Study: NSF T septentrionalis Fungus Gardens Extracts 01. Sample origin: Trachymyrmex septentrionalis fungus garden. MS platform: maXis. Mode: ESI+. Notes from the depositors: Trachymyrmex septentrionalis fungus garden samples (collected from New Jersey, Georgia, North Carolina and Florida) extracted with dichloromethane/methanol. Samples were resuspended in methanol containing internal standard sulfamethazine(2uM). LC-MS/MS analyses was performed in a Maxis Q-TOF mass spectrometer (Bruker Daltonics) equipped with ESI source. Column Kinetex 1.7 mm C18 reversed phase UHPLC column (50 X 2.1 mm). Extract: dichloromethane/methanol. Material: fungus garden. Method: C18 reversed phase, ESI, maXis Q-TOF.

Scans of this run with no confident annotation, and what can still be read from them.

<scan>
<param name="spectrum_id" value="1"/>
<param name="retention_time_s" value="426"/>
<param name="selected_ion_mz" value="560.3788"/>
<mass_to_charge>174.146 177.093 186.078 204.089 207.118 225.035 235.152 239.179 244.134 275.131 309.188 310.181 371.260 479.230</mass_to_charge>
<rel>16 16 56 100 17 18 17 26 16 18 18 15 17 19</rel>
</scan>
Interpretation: Tentative composition C29H54NO9+. A better scan would help confirm this.

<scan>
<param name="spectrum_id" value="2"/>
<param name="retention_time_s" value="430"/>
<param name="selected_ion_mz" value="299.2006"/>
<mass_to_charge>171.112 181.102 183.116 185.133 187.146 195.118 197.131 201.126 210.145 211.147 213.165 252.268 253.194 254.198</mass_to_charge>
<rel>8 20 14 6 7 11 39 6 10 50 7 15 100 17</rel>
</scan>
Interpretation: The ion is C20H27O2+. A better scan would help confirm this.

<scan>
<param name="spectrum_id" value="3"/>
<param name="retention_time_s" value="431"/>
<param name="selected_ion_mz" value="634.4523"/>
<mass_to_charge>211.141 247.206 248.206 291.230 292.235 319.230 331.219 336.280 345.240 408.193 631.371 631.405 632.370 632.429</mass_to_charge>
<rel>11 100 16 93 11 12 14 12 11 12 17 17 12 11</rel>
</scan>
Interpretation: Tentative composition C33H64NO10+. A better scan would help confirm this.

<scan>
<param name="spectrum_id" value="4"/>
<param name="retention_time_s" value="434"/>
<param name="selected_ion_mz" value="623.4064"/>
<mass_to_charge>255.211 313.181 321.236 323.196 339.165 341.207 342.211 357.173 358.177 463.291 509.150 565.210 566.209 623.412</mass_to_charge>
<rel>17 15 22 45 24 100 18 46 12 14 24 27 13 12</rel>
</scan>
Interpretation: The ion is C40H56NaO4+. A better scan would help confirm this. Much of the strong signal is not assigned to this ion.

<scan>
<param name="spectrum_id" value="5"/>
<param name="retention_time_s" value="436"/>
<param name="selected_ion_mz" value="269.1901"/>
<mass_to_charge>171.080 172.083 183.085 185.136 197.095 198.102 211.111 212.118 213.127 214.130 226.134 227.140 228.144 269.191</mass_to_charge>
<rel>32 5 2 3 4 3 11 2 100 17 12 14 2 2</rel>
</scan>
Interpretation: Tentative composition C19H25O+. Possibly formed in the source. Confidence 0.71.
Annotated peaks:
  171.080 C12H11O+ (C7H14 lost)
  197.095 C14H13O+ (C5H12 lost)
  211.111 C15H15O+ (C4H10 lost)
  213.127 C15H17O+ (C4H8 lost)
  269.191 C19H25O+ precursor

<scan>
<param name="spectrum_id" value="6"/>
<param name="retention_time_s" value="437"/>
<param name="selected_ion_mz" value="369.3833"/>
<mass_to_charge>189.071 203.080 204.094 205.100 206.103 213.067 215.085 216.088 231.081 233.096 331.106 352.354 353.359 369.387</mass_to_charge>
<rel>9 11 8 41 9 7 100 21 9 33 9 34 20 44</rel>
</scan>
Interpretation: Tentative composition C23H49N2O+. Much of the strong signal is not assigned to this ion.

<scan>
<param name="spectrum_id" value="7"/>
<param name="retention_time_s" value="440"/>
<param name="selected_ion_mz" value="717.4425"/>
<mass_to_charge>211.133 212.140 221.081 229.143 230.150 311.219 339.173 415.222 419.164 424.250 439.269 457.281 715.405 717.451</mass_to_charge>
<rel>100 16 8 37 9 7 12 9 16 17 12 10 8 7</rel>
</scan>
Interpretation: Tentative composition C37H65O13+. A better scan would help confirm this. Confidence 0.80.
Annotated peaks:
  211.133 C12H19O3+
  221.081 C12H13O4+
  229.143 C12H21O4+
  339.173 C25H23O+
  439.269 C24H39O7+
  457.281 C24H41O8+

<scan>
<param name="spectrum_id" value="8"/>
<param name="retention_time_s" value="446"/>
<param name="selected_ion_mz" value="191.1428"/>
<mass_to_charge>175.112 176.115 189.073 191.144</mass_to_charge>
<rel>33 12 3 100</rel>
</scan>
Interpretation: C13H19O+; most likely C13H18O as [M+H]+. No structure assigned. A better scan would help confirm this. Confidence 0.85.
Annotated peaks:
  175.112 C12H15O+ (CH4 lost)
  191.144 C13H19O+ precursor
Possible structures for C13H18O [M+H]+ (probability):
  1-(4-pentylphenyl)ethanone, CCCCCc1ccc(C(C)=O)cc1: 0.28
  something else: 0.72

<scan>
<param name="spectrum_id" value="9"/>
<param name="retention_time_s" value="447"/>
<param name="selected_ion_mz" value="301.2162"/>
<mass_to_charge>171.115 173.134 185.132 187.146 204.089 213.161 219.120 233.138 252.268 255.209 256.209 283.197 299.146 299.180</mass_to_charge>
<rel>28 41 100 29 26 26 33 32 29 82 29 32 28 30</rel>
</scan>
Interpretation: The ion is C20H29O2+. Much of the strong signal is not assigned to this ion.

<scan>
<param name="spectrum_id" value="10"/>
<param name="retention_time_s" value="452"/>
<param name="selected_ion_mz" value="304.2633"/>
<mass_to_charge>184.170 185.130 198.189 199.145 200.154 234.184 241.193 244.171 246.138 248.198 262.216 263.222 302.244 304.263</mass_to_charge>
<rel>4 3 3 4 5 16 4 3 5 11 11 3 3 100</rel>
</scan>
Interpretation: Tentative composition C20H34NO+.

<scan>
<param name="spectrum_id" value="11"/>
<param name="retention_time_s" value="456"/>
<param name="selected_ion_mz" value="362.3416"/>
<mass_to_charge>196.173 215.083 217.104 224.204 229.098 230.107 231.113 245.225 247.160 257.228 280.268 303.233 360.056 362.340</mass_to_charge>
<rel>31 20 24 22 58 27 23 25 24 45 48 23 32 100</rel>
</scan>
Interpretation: Tentative composition C24H44NO+. Much of the strong signal is not assigned to this ion.

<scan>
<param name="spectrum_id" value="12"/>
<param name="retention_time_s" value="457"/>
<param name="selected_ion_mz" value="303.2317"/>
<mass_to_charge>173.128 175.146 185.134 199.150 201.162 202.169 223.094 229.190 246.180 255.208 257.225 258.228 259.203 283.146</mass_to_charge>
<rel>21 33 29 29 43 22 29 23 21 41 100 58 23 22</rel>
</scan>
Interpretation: The ion is C20H31O2+. Much of the strong signal is not assigned to this ion.

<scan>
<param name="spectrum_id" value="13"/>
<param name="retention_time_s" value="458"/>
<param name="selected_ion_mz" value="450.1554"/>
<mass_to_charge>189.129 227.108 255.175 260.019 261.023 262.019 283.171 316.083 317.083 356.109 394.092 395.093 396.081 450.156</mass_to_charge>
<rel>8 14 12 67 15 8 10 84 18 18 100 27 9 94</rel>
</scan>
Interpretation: Tentative composition C26H28NO2S2+. Confidence 0.71.
Annotated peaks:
  255.175 C18H23O+
  260.019 C13H10NOS2+
  316.083 C17H18NOS2+
  356.109 C23H18NOS+ (C3H10OS lost)
  394.092 C22H20NO2S2+ (C4H8 lost)
  450.156 C26H28NO2S2+ precursor

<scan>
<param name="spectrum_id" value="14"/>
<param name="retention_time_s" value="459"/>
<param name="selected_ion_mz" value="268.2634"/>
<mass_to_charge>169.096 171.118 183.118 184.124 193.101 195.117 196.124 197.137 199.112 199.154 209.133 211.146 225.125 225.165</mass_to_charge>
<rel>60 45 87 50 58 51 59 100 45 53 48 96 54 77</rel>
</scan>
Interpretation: Tentative composition C17H34NO+. Much of the strong signal is not assigned to this ion.

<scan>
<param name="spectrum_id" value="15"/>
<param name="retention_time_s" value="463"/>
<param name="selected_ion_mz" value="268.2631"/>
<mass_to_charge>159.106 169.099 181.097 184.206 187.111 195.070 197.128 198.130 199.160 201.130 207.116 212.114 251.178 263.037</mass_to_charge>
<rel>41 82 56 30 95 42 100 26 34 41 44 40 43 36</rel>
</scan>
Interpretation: Tentative composition C17H34NO+. Much of the strong signal is not assigned to this ion.
